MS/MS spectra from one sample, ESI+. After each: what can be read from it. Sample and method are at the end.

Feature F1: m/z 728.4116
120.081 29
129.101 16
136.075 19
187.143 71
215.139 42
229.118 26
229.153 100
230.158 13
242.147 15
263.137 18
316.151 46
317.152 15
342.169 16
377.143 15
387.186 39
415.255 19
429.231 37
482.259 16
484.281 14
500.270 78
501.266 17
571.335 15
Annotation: Low-mass fragments fit 136.075 C8H10NO+, 120.081 C8H10N+. Possible markers: 136.075 (tyrosine immonium), 120.081 (phenylalanine immonium). RT 245 s.

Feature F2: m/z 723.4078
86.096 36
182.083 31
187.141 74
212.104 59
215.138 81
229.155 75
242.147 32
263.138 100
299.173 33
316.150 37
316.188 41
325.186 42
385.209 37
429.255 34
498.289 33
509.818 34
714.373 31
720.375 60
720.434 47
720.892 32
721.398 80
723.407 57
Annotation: Low-mass fragments fit 86.096 C5H12N+. Possible markers: 86.096 (leucine or isoleucine immonium). RT 252 s.

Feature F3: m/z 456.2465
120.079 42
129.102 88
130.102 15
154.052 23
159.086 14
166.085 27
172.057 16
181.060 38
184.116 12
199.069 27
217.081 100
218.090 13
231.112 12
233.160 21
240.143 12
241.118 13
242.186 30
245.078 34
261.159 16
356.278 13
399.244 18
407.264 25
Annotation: Low-mass fragments fit 129.102 C6H13N2O+. RT 259 s.

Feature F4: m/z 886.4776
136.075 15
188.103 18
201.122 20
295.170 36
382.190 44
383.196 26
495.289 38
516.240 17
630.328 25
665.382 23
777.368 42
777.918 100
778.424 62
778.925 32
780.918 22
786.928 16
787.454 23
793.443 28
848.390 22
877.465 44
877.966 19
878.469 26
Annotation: Low-mass fragments fit 136.075 C8H10NO+. RT 325 s.

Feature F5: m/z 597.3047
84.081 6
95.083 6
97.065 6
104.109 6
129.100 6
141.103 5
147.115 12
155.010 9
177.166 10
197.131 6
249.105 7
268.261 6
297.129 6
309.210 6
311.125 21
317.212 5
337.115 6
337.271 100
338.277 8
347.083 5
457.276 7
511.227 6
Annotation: Low-mass fragments fit 97.065 C6H9O+, 84.081 C5H10N+. RT 382 s.

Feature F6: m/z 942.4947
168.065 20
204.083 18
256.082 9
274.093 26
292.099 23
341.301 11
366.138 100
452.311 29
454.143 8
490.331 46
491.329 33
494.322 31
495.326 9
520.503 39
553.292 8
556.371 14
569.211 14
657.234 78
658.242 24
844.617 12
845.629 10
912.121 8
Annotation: Low-mass fragments fit 168.065 C8H10NO3+. RT 436 s.

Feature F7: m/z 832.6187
125.002 5
146.982 7
184.073 100 C5H15NO4P+
185.077 11
186.075 3
203.180 4
361.274 21 C23H37O3+
362.275 6
472.364 4
651.532 5
652.594 7
775.511 4
776.593 7 C46H83NO6P+ loss of C3H4O
777.593 3
828.673 4
830.559 6
Annotation: C49H87NO7P+; most likely C49H86NO7P as [M+H]+. No structure assigned. Class: Glycerophospholipids. RT 551 s.

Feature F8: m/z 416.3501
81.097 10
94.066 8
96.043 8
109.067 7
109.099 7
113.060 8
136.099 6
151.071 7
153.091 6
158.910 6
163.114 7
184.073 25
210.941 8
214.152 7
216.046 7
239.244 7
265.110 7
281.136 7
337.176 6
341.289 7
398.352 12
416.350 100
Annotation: Low-mass fragments fit 153.091 C9H13O2+, 113.060 C6H9O2+. RT 558 s.

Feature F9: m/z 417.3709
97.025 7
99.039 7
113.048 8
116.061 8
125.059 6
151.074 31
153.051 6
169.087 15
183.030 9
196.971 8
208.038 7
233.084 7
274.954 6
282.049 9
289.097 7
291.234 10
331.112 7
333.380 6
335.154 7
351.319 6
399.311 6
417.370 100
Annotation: Low-mass fragments fit 125.059 C7H9O2+. RT 594 s.

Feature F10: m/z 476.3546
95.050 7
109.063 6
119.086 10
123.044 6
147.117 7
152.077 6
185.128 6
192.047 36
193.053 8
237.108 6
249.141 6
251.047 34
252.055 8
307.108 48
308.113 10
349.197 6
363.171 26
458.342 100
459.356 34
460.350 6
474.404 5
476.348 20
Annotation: Tentative composition C29H50NO2S+. RT 637 s.

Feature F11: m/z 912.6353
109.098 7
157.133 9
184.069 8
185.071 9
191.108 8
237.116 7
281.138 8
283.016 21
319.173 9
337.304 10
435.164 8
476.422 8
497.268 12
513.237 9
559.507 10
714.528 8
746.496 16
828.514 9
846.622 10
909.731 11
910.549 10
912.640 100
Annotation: Tentative composition C48H91NNaO13+. Another ion of the same compound would help confirm this. RT 754 s.

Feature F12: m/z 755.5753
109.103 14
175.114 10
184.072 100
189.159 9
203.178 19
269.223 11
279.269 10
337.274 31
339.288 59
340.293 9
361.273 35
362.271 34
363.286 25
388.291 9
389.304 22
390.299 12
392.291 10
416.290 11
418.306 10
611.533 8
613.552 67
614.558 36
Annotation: Losses from the precursor: C2H8NO4P to 614.558. RT 801 s.

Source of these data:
Organism or sample type: Homo sapiens
MS platform: maXis
Preparation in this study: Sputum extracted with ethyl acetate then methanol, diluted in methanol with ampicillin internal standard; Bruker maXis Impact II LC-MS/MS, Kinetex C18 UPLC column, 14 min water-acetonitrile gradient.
This injection: material: sputum; method: Bruker maXis Impact II, C18 reversed-phase LC-MS/MS; extract: ethyl acetate and methanol; clinical group: cystic fibrosis
Dataset: Longitudinal CF Sputum Samples
